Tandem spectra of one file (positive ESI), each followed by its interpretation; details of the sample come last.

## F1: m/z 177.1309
	pic 57.0708 intensité 100 <C4H9+ loss of C5H12OS>
	pic 71.0863 intensité 89 <C5H11+ loss of C4H10OS>
	pic 177.1307 intensité 64 <C9H21OS+ precursor>
	pic 117.0703 intensité 15
	pic 142.0781 intensité 14
	pic 131.0859 intensité 12
	pic 159.0810 intensité 7
	pic 93.0705 intensité 6
	pic 65.0064 intensité 5 <CH5OS+ loss of C8H16>
	pic 91.0550 intensité 5
	pic 79.0549 intensité 5
	pic 121.1016 intensité 5
	pic 141.0703 intensité 4
	pic 107.0859 intensité 4
	pic 135.9268 intensité 4
	pic 153.9375 intensité 4
	pic 135.1172 intensité 3
	pic 95.0864 intensité 3
	pic 81.0706 intensité 2
	pic 107.0498 intensité 2
	pic 105.0706 intensité 2
	pic 135.0810 intensité 2
What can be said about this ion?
C9H21OS+; most likely C9H20OS as [M+H]+. No structure assigned. (p = 0.90). RT = 160 s

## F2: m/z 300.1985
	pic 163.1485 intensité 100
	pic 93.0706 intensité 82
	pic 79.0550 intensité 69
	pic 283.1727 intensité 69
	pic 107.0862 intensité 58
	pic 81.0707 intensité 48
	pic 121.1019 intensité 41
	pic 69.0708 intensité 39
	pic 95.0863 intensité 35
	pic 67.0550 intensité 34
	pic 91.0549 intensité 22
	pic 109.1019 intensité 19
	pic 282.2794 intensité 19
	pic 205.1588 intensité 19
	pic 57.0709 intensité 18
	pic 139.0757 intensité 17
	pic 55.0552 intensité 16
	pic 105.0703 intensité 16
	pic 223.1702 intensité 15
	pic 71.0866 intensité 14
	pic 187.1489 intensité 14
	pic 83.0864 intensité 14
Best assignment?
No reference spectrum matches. Candidate ion formulas, none certain: C16H30NO2S+, score 0.38. Mass differences fit NH3 to 283.1727. By mass alone: 163.1485 C12H19+, 121.1019 C9H13+, 109.1019 C8H13+, 107.0862 C8H11+, 95.0863 C7H11+, 93.0706 C7H9+, 91.0549 C7H7+, 83.0864 C6H11+, 81.0707 C6H9+, 79.0550 C6H7+, 71.0866 C5H11+, 69.0708 C5H9+, 67.0550 C5H7+, 57.0709 C4H9+, 55.0552 C4H7+. RT = 161 s

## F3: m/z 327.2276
	pic 180.0660 intensité 100
	pic 152.0710 intensité 69 <C8H10NO2+ loss of C9H21NO2>
	pic 81.0706 intensité 18 <C6H9+>
	pic 310.2020 intensité 12 <C17H28NO4+ loss of NH3>
	pic 57.0708 intensité 10 <C4H9+>
	pic 71.0864 intensité 9 <C5H11+>
	pic 109.0654 intensité 7 <C7H9O+>
	pic 198.0768 intensité 7 <C9H12NO4+ loss of C8H19N>
	pic 79.0549 intensité 4
	pic 95.0861 intensité 2
	pic 105.0705 intensité 2
	pic 67.0551 intensité 1
	pic 55.0188 intensité 1
	pic 91.0551 intensité 1
	pic 181.0499 intensité 1
	pic 72.0815 intensité 1
	pic 55.0552 intensité 1
	pic 93.0707 intensité 1
What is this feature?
C17H31N2O4+; most likely C17H27NO4 as [M+NH4]+. No structure assigned. (p = 0.85). RT = 163 s

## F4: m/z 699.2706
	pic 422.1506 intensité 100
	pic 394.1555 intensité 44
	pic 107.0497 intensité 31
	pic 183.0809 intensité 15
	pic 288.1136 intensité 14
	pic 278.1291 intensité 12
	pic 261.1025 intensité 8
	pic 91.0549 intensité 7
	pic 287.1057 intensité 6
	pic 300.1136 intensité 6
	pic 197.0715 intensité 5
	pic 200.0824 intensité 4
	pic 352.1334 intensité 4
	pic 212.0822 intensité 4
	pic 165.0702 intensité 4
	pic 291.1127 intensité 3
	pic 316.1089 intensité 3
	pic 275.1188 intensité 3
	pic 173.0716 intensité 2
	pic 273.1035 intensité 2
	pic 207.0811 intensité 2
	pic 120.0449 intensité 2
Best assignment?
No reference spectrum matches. Formula: undetermined. By mass alone: 107.0497 C7H7O+, 91.0549 C7H7+. RT = 164 s

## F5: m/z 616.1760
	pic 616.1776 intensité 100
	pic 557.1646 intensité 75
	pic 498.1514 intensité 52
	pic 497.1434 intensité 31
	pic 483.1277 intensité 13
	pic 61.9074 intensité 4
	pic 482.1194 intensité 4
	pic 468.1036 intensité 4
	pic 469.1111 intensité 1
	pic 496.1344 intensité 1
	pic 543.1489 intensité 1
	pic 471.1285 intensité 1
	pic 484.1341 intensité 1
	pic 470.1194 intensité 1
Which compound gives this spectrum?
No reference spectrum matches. Candidate ion formulas, none certain: C28H30N3O13+, score 0.09. RT = 165 s

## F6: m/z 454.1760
	pic 454.1770 intensité 100 <C27H24N3O4+ precursor>
	pic 107.0497 intensité 74 <C7H7O+>
	pic 394.1555 intensité 53 <C25H20N3O2+ loss of C2H4O2>
	pic 422.1506 intensité 47 <C26H20N3O3+ loss of CH4O>
	pic 261.1025 intensité 34 <C17H13N2O+ loss of C10H11NO3>
	pic 288.1135 intensité 27 <C18H14N3O+ loss of C9H10O3>
	pic 183.0809 intensité 19 <C13H11O+>
	pic 91.0549 intensité 15 <C7H7+>
	pic 197.0715 intensité 11 <C12H9N2O+>
	pic 300.1135 intensité 9 <C19H14N3O+ loss of C8H10O3>
	pic 316.1081 intensité 8
	pic 287.1055 intensité 7 <C15H15N2O4+ loss of C12H9N>
	pic 352.1335 intensité 5 <C24H18NO2+ loss of C3H6N2O2>
	pic 212.0824 intensité 5 <C12H10N3O+>
	pic 165.0702 intensité 4 <C13H9+>
	pic 289.0970 intensité 3
	pic 115.0547 intensité 3 <C9H7+>
	pic 291.1133 intensité 3
	pic 275.1196 intensité 3
	pic 423.1582 intensité 3
	pic 273.1025 intensité 2
	pic 207.0813 intensité 2
Best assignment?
C27H24N3O4+; most likely C27H23N3O4 as [M+H]+. No structure assigned. (p = 0.82). RT = 166 s.
Ranked candidates for C27H23N3O4 [M+H]+: COC1(Cc2ccc(O)cc2)N=C2C(Cc3ccccc3)=NC(c3ccc(O)cc3)=CN2C1=O (in silico) (20%) | something else (80%)

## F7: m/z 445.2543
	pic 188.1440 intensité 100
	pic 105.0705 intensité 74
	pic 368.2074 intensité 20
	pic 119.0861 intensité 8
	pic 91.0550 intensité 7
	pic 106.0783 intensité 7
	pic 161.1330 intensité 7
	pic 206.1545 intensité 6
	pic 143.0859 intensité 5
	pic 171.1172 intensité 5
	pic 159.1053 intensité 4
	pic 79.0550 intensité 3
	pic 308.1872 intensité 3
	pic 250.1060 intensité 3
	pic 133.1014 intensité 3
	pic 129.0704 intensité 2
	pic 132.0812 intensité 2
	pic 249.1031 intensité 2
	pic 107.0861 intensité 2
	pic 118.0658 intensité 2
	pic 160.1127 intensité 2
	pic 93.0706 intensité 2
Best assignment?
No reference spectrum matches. Candidate ion formulas, none certain: C21H37N2O8+, score 0.42. By mass alone: 161.1330 C12H17+, 143.0859 C11H11+, 119.0861 C9H11+, 105.0705 C8H9+, 91.0550 C7H7+. RT = 169 s

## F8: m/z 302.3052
	pic 302.3055 intensité 100 <C18H40NO2+ precursor>
	pic 284.2863 intensité 62
	pic 88.0764 intensité 21 <C4H10NO+>
	pic 57.0708 intensité 20 <C4H9+>
	pic 70.0660 intensité 11 <C4H8N+>
	pic 55.0552 intensité 8 <C4H7+>
	pic 67.0551 intensité 8 <C5H7+>
	pic 106.0868 intensité 7 <C4H12NO2+ loss of C14H28>
	pic 56.0504 intensité 7 <C3H6N+>
	pic 71.0863 intensité 6 <C5H11+>
	pic 95.0862 intensité 6 <C7H11+>
	pic 275.1757 intensité 6
	pic 69.0707 intensité 6 <C5H9+>
	pic 81.0707 intensité 6 <C6H9+>
	pic 60.0452 intensité 6 <C2H6NO+>
	pic 282.2792 intensité 5
	pic 102.0919 intensité 4 <C5H12NO+>
	pic 266.2754 intensité 4
	pic 254.2751 intensité 4
	pic 93.0704 intensité 4 <C7H9+>
	pic 267.1955 intensité 4
	pic 83.0862 intensité 3 <C6H11+>
Annotation?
Composition C18H40NO2+; not identified further. (p = 0.91). RT = 169 s.
Ranked candidates: 2,2'-(Tetradecylimino)diethanol, CCCCCCCCCCCCCCN(CCO)CCO as [M+H]+ (11%) | stearic acid, CCCCCCCCCCCCCCCCCC(=O)O as [M+NH4]+ (6%) | something else (83%)

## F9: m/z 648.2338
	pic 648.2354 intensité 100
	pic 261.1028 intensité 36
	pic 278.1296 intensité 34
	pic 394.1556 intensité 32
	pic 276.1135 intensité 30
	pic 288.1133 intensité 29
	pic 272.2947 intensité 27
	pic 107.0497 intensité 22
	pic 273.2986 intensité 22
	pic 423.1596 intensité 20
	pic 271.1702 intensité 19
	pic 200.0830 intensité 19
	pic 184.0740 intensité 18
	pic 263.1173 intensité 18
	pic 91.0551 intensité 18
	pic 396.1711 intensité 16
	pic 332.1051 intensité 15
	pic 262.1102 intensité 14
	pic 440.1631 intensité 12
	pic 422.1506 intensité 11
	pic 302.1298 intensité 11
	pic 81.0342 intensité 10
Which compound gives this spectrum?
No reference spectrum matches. Formula: undetermined. By mass alone: 107.0497 C7H7O+, 91.0551 C7H7+, 81.0342 C5H5O+. RT = 169 s

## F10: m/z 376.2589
	pic 376.2600 intensité 100 <C21H34N3O3+ precursor>
	pic 57.0708 intensité 31 <C4H9+ (piece *C(C)(C)C)>
	pic 302.1870 intensité 14 <C17H24N3O2+ loss of C4H10O>
	pic 209.1290 intensité 9 <C11H17N2O2+ loss of C10H17NO>
	pic 293.1869 intensité 7 <C16H25N2O3+ loss of C5H9N>
	pic 275.1758 intensité 6 <C16H23N2O2+ (piece *c1cc(NC(=O)C(C)(C)C)cc(NC(=O)C(C)(C)C)c1)>
	pic 292.2024 intensité 6 <C16H26N3O2+ (piece *Nc1cc(NC(=O)C(C)(C)C)cc(NC(=O)C(C)(C)C)c1)>
	pic 218.1292 intensité 4 <C12H16N3O+ loss of C9H18O2>
	pic 125.0715 intensité 4 <C6H9N2O+>
	pic 126.0555 intensité 4 <C6H8NO2+>
	pic 219.1140 intensité 2 <C12H15N2O2+ loss of C9H19NO>
	pic 208.1454 intensité 2 <C11H18N3O+ loss of C10H16O2>
	pic 358.2495 intensité 1
	pic 184.0739 intensité 1
	pic 260.1527 intensité 1
	pic 210.1124 intensité 1
	pic 191.1177 intensité 1
	pic 86.0971 intensité 1
	pic 95.0862 intensité 1
What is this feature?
Likely CC(C)(C)C(=O)Nc1cc(NC(=O)C(C)(C)C)cc(NC(=O)C(C)(C)C)c1 (C21H33N3O3, [M+H]+). Likely class: Benzene and substituted derivatives. (p = 0.75). RT = 171 s.
Ranked candidates for C21H33N3O3 [M+H]+: CC(C)(C)C(=O)Nc1cc(NC(=O)C(C)(C)C)cc(NC(=O)C(C)(C)C)c1 (75%) | something else (25%)

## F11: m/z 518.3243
	pic 184.0739 intensité 100
	pic 104.1076 intensité 98 <C5H14NO+>
	pic 86.0971 intensité 51 <C5H12N+>
	pic 518.3246 intensité 38 <C24H50NNaO7P+ precursor>
	pic 125.0003 intensité 28
	pic 60.0817 intensité 14 <C3H10N+>
	pic 71.0738 intensité 6
	pic 500.3149 intensité 6 <C24H48NNaO6P+ loss of H2O>
	pic 459.2420 intensité 4
	pic 98.9848 intensité 3
	pic 93.0705 intensité 3
	pic 69.9060 intensité 2
	pic 105.1110 intensité 2
	pic 81.0706 intensité 2
	pic 146.9822 intensité 2
	pic 91.0550 intensité 2
	pic 58.0661 intensité 2
	pic 67.0550 intensité 2
	pic 95.0865 intensité 1
	pic 79.0550 intensité 1
	pic 464.2678 intensité 1
	pic 69.9096 intensité 1
Which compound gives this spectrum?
Tentative composition C24H50NNaO7P+. Another ion of the same compound would help confirm this. (p = 0.83). RT = 172 s

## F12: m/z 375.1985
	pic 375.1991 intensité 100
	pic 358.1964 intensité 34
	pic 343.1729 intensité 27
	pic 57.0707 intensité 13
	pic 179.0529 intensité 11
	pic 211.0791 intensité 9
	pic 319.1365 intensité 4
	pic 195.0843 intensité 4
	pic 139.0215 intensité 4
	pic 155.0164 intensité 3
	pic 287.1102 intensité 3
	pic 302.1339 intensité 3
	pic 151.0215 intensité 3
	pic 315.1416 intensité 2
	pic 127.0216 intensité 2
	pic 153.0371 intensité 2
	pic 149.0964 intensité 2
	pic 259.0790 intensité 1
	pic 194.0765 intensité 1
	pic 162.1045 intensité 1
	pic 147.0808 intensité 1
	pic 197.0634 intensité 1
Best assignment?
Probably not a sample metabolite as such: iron adduct ion, FeC18H38NOCl+. (p = 0.62). RT = 172 s

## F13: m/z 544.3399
	pic 184.0737 intensité 100
	pic 104.1076 intensité 58 <C5H14NO+>
	pic 86.0971 intensité 47 <C5H12N+>
	pic 125.0002 intensité 29
	pic 544.3412 intensité 19 <C26H52NNaO7P+ precursor>
	pic 60.0816 intensité 13 <C3H10N+>
	pic 71.0737 intensité 5
	pic 526.3304 intensité 4 <C26H50NNaO6P+ loss of H2O>
	pic 98.9847 intensité 4
	pic 91.0549 intensité 2
	pic 67.0550 intensité 1
	pic 79.0550 intensité 1
	pic 105.0704 intensité 1
What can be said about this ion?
Tentative composition C26H52NNaO7P+. Likely class: Glycerophospholipids. Another ion of the same compound would help confirm this. (p = 0.88). RT = 173 s

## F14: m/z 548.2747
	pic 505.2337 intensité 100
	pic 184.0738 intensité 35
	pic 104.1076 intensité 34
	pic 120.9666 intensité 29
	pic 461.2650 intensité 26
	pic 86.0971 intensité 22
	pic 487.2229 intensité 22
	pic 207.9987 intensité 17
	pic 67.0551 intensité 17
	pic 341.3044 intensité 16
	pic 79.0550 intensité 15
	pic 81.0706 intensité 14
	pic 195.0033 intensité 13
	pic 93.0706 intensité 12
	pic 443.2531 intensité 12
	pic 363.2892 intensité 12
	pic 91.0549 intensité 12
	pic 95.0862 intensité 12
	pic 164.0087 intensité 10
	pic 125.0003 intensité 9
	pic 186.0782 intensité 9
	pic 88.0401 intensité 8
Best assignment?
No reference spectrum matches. Formula: undetermined. By mass alone: 104.1076 C5H14NO+, 95.0862 C7H11+, 93.0706 C7H9+, 91.0549 C7H7+, 88.0401 C3H6NO2+, 86.0971 C5H12N+, 81.0706 C6H9+, 79.0550 C6H7+, 67.0551 C5H7+. RT = 174 s

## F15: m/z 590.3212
	pic 104.1076 intensité 100 <C5H14NO+>
	pic 531.2496 intensité 46 <C27H41NaO7P+ loss of C3H9N>
	pic 86.0971 intensité 21 <C5H12N+>
	pic 590.3229 intensité 14 <C30H50NNaO7P+ precursor>
	pic 146.9822 intensité 12 <C2H5NaO4P+>
	pic 71.0738 intensité 4
	pic 60.0816 intensité 4 <C3H10N+>
	pic 91.0548 intensité 4 <C7H7+>
	pic 79.0550 intensité 4 <C6H7+>
	pic 93.0706 intensité 3
	pic 67.0550 intensité 3
	pic 81.0708 intensité 3
	pic 105.0704 intensité 2
	pic 59.0283 intensité 2
	pic 95.0861 intensité 1
	pic 407.2568 intensité 1
	pic 131.0861 intensité 1
	pic 184.0740 intensité 1
	pic 119.0858 intensité 1
	pic 117.0703 intensité 1
Identity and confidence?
A weak lead: LPC 22:6, C30H50NO7P, [M+Na]+. (p = 0.70). RT = 174 s

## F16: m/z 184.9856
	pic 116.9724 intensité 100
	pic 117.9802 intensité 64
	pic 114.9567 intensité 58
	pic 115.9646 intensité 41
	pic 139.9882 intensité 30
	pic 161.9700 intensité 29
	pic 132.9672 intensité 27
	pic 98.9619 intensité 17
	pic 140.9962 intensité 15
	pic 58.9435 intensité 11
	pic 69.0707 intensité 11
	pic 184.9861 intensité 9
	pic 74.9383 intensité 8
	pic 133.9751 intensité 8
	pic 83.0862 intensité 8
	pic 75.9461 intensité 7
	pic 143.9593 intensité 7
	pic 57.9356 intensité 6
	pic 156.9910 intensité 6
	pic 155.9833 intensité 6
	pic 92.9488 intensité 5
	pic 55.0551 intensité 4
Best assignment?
Reads as inorganic or metal-containing ion. (p = 0.80). RT = 175 s

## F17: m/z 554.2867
	pic 413.2687 intensité 100
	pic 91.0549 intensité 27 <C7H7+>
	pic 79.0550 intensité 23 <C6H7+>
	pic 67.0551 intensité 22 <C5H7+>
	pic 93.0706 intensité 16 <C7H9+>
	pic 105.0706 intensité 13 <C8H9+>
	pic 81.0707 intensité 12 <C6H9+>
	pic 117.0703 intensité 10 <C9H9+>
	pic 131.0859 intensité 10 <C10H11+>
	pic 119.0860 intensité 8 <C9H11+>
	pic 95.0863 intensité 8 <C7H11+>
	pic 103.0397 intensité 6 <C4H7O3+>
	pic 57.0343 intensité 5 <C3H5O+>
	pic 129.0703 intensité 5 <C10H9+>
	pic 55.0552 intensité 5 <C4H7+>
	pic 95.0497 intensité 5 <C6H7O+>
	pic 107.0861 intensité 4 <C8H11+>
	pic 145.1016 intensité 4
	pic 121.1014 intensité 4
	pic 133.1017 intensité 4
	pic 53.0395 intensité 3
	pic 143.0858 intensité 3
What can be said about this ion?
Tentative composition C28H45NO8P+. Another ion of the same compound would help confirm this. (p = 0.74). RT = 176 s

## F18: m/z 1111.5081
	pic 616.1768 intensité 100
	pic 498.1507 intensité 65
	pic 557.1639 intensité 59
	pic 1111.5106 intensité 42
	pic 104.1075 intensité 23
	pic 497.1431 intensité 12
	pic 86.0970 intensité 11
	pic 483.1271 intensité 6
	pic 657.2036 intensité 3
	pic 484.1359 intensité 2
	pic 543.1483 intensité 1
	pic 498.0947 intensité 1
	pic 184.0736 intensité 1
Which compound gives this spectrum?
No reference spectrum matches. Formula: undetermined. By mass alone: 104.1075 C5H14NO+, 86.0970 C5H12N+. RT = 176 s

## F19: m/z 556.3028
	pic 415.2847 intensité 100
	pic 91.0549 intensité 24 <C7H7+>
	pic 67.0550 intensité 22 <C5H7+>
	pic 79.0550 intensité 18 <C6H7+>
	pic 93.0705 intensité 15 <C7H9+>
	pic 81.0706 intensité 15 <C6H9+>
	pic 105.0705 intensité 11 <C8H9+>
	pic 95.0861 intensité 10 <C7H11+>
	pic 131.0860 intensité 9 <C10H11+>
	pic 119.0860 intensité 7 <C9H11+>
	pic 117.0704 intensité 7 <C9H9+>
	pic 55.0551 intensité 5 <C4H7+>
	pic 104.1075 intensité 5 <C5H14NO+>
	pic 107.0861 intensité 5 <C8H11+>
	pic 69.0707 intensité 4 <C5H9+>
	pic 145.1015 intensité 4 <C11H13+>
	pic 57.0344 intensité 4
	pic 133.1016 intensité 4
	pic 121.1015 intensité 3
	pic 129.0703 intensité 3
	pic 356.2957 intensité 3
	pic 109.1014 intensité 2
Best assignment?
Composition C28H47NO8P+; not identified further. Likely class: Glycerophospholipids. (p = 0.91). RT = 177 s

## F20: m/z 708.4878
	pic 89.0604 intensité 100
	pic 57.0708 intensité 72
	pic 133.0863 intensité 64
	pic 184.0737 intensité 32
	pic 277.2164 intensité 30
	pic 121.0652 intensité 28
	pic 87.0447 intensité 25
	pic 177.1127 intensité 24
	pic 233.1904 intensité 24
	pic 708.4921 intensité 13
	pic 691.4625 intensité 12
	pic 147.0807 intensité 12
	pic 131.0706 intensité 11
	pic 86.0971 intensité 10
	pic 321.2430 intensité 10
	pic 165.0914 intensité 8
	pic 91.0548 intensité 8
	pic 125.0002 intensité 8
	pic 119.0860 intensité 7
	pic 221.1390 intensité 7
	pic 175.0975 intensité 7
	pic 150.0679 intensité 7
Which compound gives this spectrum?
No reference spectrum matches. Formula: undetermined. By mass alone: 119.0860 C9H11+, 91.0548 C7H7+, 89.0604 C4H9O2+, 87.0447 C4H7O2+, 86.0971 C5H12N+, 57.0708 C4H9+. RT = 179 s

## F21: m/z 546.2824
	pic 184.0739 intensité 100 <C5H15NO4P+>
	pic 88.0400 intensité 92 <C3H6NO2+>
	pic 104.1076 intensité 90 <C5H14NO+>
	pic 361.2744 intensité 73 <C23H37O3+ loss of C3H8NO6P>
	pic 86.0971 intensité 55 <C5H12N+>
	pic 98.9848 intensité 53 <H4O4P+>
	pic 106.0505 intensité 46 <C3H8NO3+>
	pic 91.0549 intensité 38 <C7H7+>
	pic 67.0551 intensité 35 <C5H7+>
	pic 79.0550 intensité 29 <C6H7+>
	pic 125.0004 intensité 27 <C2H6O4P+>
	pic 105.0705 intensité 25 <C8H9+>
	pic 81.0707 intensité 25 <C6H9+>
	pic 95.0862 intensité 23 <C7H11+>
	pic 93.0706 intensité 22 <C7H9+>
	pic 119.0861 intensité 20 <C9H11+>
	pic 60.0453 intensité 19 <C2H6NO+>
	pic 287.2375 intensité 17 <C20H31O+>
	pic 69.0707 intensité 16 <C5H9+>
	pic 60.0816 intensité 15 <C3H10N+>
	pic 269.2265 intensité 13
	pic 133.1016 intensité 13 <C10H13+>
What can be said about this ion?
Likely the lipid LPS 20:4 (C26H44NO9P, [M+H]+). (p = 0.87). RT = 179 s

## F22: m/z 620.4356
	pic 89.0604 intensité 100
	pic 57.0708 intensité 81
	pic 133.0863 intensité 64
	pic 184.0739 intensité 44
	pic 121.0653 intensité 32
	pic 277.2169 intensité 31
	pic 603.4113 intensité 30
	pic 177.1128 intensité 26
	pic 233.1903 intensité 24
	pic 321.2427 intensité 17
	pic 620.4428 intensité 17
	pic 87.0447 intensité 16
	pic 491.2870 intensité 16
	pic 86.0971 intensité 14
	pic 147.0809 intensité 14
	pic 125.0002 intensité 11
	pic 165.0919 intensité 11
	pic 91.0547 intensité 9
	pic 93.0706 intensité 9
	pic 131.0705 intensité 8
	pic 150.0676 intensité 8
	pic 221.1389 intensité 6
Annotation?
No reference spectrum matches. Candidate ion formulas, none certain: C32H62NO10+, score 0.84. Assuming C32H62NO10+: fragment formulas: 603.4113 C32H59O10+, 491.2870 C24H43O10+, 277.2169 C18H29O2+, 233.1903 C16H25O+, 221.1389 C10H21O5+, 177.1128 C8H17O4+, 165.0919 C10H13O2+, 147.0809 C10H11O+, 133.0863 C6H13O3+, 131.0705 C6H11O3+, 121.0653 C8H9O+, 93.0706 C7H9+, 91.0547 C7H7+, 89.0604 C4H9O2+, 87.0447 C4H7O2+, 57.0708 C4H9+. Mass differences fit NH3 to 603.4113. RT = 180 s

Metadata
Species: Mus musculus
Acquired on: Q Exactive Plus
Treatment: influenza A virus infection
Method: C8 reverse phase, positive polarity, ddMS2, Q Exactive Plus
Health: influenza
Extract: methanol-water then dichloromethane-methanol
Latitude and longitude as deposited: 35.19 N, 97.44 W
Material: lung tissue
Dataset: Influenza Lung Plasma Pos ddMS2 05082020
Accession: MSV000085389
